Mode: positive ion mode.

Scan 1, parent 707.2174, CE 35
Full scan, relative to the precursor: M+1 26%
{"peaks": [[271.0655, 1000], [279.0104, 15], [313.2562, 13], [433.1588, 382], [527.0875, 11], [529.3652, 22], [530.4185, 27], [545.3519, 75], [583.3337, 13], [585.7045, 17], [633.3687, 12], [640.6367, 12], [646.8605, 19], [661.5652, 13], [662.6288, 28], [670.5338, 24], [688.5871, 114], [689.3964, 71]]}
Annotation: Tentatively Ligustroflavone, CC1OC(OCC2OC(Oc3cc(O)c4c(=O)cc(-c5ccc(O)cc5)oc4c3)C(OC3OC(C)C(O)C(O)C3O)C(O)C2O)C(O)C(O)C1O or a related isomer (C33H40O18, [M+H-H2O]+). RT = 50.3 min.
Fragment ions: 271.0655 C8H15O10+

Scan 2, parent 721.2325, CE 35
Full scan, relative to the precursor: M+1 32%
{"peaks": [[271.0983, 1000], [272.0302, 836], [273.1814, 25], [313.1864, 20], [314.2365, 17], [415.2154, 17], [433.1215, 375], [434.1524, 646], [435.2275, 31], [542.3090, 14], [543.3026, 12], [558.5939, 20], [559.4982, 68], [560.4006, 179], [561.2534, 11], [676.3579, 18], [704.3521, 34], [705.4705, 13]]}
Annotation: Tentative formulas, best first: C28H42N4O16P+ (74% of fragment height). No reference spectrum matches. RT = 51.9 min

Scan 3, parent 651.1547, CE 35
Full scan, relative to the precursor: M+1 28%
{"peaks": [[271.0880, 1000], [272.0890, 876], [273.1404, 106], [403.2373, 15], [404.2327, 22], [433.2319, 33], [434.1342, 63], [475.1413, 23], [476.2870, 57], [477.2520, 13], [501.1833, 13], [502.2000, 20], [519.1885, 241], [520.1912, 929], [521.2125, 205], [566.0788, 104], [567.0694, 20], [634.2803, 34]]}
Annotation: The ion is C29H31O17+. A better scan would help confirm this. Much of the strong signal is not assigned to this ion. RT = 50.3 min

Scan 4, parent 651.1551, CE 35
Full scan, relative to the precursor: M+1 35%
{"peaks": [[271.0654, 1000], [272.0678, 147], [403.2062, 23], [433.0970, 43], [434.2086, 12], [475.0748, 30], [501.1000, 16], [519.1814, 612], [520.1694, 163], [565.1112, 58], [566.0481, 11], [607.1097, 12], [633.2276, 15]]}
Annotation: The ion is C29H31O17+. A better scan would help confirm this. RT = 51.7 min.
Fragment ions: 271.0654 C8H15O10+; 433.0970 C17H21O13+

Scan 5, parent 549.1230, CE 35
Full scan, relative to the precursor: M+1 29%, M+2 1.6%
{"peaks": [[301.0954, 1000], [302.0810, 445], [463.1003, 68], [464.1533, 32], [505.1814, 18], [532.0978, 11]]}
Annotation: Tentative formulas, best first: C19H26N4O13P+ (94% of fragment height). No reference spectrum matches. RT = 51.5 min

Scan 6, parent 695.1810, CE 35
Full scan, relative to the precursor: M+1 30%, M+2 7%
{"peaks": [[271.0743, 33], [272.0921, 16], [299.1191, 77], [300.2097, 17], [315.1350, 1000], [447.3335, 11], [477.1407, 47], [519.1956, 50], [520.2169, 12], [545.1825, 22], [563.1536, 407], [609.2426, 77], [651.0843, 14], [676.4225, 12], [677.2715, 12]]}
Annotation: Tentative formulas, best first: C25H36N4O17P+ (81% of fragment height). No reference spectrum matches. RT = 51.9 min

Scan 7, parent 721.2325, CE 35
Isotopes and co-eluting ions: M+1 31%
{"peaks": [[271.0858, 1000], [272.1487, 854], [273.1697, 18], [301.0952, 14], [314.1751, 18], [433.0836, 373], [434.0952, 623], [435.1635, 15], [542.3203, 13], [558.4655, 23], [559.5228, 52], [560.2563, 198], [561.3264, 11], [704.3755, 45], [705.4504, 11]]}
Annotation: Tentative formulas, best first: C29H41N2O19+ (82% of fragment height). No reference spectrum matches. RT = 51.9 min

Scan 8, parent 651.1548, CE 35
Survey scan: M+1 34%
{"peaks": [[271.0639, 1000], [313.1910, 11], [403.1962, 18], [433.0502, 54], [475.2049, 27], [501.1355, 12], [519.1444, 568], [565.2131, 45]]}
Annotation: The ion is C29H31O17+. A better scan would help confirm this. RT = 51.8 min

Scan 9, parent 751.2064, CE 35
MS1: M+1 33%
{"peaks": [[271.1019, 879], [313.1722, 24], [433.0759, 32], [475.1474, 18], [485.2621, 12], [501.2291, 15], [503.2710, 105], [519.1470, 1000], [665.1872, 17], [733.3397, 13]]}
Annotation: Tentative formulas, best first: C28H40N4O18P+ (96% of fragment height); C38H41O12P2+ (96% of fragment height). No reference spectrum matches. RT = 52.0 min

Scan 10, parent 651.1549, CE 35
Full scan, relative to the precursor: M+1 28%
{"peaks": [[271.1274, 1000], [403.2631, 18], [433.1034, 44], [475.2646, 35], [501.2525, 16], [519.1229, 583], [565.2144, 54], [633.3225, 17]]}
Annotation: The ion is C29H31O17+. A better scan would help confirm this. Much of the strong signal is not assigned to this ion. RT = 51.7 min

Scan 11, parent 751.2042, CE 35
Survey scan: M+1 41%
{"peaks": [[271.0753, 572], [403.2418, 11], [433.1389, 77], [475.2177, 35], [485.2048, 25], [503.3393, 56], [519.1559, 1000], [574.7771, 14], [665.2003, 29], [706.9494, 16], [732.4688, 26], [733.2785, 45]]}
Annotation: Tentative formulas, best first: C42H36KN2O9+ (76% of fragment height). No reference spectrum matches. RT = 51.4 min

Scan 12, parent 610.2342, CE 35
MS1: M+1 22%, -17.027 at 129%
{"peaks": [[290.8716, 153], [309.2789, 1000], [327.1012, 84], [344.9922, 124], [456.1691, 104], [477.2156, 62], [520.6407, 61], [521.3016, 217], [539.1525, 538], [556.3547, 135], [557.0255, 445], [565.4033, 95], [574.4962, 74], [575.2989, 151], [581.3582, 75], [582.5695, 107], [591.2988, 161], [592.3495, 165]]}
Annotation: Ion formula probably C25H40NO16+. RT = 50.9 min

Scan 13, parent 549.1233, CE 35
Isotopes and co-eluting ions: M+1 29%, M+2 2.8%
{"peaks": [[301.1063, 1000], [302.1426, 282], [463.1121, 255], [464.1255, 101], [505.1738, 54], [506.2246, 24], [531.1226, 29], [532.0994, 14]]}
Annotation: Tentative formulas, best first: C17H29N2O16S+ (78% of fragment height). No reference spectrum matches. RT = 50.4 min

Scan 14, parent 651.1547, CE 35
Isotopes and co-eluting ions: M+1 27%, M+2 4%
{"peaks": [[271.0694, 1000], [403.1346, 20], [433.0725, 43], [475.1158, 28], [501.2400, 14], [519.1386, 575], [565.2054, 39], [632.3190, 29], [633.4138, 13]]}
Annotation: Ion formula probably C29H31O17+. A better scan would help confirm this. Much of the strong signal is not assigned to this ion. RT = 51.2 min

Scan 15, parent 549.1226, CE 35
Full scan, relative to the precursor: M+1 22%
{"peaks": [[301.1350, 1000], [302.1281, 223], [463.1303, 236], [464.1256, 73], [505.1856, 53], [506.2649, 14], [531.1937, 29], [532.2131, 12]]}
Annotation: Ion formula probably C25H25O14+. A better scan would help confirm this. Much of the strong signal is not assigned to this ion. RT = 51.0 min

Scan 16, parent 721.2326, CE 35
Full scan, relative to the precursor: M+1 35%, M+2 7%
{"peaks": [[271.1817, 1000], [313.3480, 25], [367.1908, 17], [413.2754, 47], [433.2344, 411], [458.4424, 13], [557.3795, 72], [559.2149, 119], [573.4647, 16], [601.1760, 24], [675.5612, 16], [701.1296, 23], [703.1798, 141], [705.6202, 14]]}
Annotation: Tentative formulas, best first: C27H46O20P+ (67% of fragment height). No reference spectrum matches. RT = 51.8 min

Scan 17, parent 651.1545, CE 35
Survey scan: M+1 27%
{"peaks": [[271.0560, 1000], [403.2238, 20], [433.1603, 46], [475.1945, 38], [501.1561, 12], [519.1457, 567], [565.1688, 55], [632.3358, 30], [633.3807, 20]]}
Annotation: Tentative formulas, best first: C23H32N4O16P+ (89% of fragment height). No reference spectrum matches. RT = 51.2 min

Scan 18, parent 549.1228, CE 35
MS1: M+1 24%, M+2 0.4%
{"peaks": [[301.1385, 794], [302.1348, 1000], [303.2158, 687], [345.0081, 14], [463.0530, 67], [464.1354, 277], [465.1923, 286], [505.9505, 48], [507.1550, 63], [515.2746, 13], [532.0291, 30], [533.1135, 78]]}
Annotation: Ion formula probably C25H25O14+. A better scan would help confirm this. Much of the strong signal is not assigned to this ion. RT = 51.1 min

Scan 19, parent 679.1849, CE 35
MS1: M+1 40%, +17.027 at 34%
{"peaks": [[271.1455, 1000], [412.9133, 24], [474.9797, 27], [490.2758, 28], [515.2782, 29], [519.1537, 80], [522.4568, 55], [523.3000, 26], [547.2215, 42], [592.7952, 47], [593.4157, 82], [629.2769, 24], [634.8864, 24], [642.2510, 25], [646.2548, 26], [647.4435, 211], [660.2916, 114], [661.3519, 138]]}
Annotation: Ion formula probably C29H36NaO17+. RT = 51.0 min

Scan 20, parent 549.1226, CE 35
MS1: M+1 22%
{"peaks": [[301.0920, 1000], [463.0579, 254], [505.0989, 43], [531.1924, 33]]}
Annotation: Ion formula probably C25H25O14+. A better scan would help confirm this. RT = 50.9 min.
Ranked candidates: 8% Peonidin 3-(6''-malonyl-glucoside), COc1cc(-c2[o+]c3cc(O)cc(O)c3cc2OC2OC(COC(=O)CC(=O)O)C(O)C(O)C2O)ccc1O as [M]+; 4% COc1c(OC2OC(COC(=O)CC(=O)O)C(O)C(O)C2O)cc2oc(-c3ccc(O)cc3)cc(=O)c2c1O as [M+H]+; 4% Luteolin 4'-methyl ether 7-(6''-malonylglucoside), COc1ccc(-c2cc(=O)c3c(O)cc(OC4OC(COC(=O)CC(=O)O)C(O)C(O)C4O)cc3o2)cc1O as [M+H]+; 4% Chrysoeriol 7-O-(6''-malonyl-glucoside), COc1cc(-c2cc(=O)c3c(O)cc(OC4OC(COC(=O)CC(=O)O)C(O)C(O)C4O)cc3o2)ccc1O as [M+H]+; 80% something else
Fragment ions: 301.0920 C13H17O8+; 505.0989 C23H21O13+ loss of C2H4O

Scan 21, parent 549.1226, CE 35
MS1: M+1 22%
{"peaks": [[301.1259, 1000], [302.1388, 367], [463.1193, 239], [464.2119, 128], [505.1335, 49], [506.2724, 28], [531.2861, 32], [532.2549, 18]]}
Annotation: Ion formula probably C25H25O14+. A better scan would help confirm this. RT = 51.0 min

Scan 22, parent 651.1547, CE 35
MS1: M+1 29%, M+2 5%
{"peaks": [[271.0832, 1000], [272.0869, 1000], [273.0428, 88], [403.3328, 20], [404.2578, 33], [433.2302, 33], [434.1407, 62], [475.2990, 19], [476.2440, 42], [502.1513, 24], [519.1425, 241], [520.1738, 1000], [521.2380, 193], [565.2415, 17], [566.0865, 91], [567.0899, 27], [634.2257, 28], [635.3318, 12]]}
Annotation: Ion formula probably C29H31O17+. A better scan would help confirm this. RT = 51.3 min

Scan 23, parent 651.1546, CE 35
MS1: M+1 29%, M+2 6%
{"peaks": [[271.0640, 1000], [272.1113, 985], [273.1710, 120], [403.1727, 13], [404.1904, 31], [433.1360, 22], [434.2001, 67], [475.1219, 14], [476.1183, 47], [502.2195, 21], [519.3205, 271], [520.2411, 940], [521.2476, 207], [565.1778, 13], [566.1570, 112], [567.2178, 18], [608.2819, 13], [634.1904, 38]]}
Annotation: Ion formula probably C29H31O17+. A better scan would help confirm this. RT = 51.4 min

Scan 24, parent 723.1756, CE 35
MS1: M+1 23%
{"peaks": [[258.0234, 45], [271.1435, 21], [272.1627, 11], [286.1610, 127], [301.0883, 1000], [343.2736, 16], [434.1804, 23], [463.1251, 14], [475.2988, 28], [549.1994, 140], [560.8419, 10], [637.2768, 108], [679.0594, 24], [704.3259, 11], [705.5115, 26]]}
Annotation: Tentative formulas, best first: C26H36N4O18P+ (72% of fragment height). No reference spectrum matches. RT = 52.5 min

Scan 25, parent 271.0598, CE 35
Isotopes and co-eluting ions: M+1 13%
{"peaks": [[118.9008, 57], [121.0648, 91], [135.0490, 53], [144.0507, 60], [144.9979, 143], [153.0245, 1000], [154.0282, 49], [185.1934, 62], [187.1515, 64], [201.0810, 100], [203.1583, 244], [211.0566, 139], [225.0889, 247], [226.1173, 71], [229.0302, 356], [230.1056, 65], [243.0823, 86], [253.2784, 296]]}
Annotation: The ion is C15H11O5+. Possibly formed in the source. Much of the strong signal is not assigned to this ion. RT = 50.4 min

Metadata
Listed for the study as a whole: Petroselinum crispum, blank sample
Acquired on: LTQ-FT (Thermo Fisher Scientific)
Sample: organism: Petroselinum crispum; treatment: cultivation shelf grown; tissue: shoot; cultivar: Paramount
Title: LC-MS analysis of parsley
